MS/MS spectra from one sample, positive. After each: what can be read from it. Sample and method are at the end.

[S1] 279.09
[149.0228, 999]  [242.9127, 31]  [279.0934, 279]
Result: Formula: undetermined. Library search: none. RT 20.6 min.

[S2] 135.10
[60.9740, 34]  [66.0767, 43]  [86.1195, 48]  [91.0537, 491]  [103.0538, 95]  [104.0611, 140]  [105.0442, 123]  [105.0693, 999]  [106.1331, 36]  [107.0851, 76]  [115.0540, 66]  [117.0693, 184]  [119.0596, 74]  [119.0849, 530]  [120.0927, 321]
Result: Formula: undetermined. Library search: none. RT 13.7 min.

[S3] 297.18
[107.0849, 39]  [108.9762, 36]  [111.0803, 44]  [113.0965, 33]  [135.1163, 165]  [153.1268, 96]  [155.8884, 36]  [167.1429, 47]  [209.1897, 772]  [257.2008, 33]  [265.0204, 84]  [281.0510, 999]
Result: Likely siloxane background ion. (p = 0.95). RT 13.9 min.

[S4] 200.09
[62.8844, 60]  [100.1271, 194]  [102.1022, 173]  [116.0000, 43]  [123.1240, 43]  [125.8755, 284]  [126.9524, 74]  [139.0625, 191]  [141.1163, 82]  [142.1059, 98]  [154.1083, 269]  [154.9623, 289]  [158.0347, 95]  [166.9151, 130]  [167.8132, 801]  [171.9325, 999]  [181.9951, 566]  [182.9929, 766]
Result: Formula: undetermined. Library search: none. RT 24.1 min.

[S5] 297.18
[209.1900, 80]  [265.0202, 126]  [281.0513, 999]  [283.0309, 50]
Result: Likely siloxane background ion. (p = 0.95). RT 14.2 min.

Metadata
Acquired on: LTQ Orbitrap XL
Preparation in this study: LC-HRMS/MS on LTQ Orbitrap XL, positive electrospray ionization mode.
Study design: Non-target screening of polar organic contaminants in Swiss wastewater effluent using high resolution MS/MS.
This injection: method: positive mode, LTQ Orbitrap XL; material: wastewater effluent
Data set: Characterising Swiss Wastewater with HR-MS/MS 2014
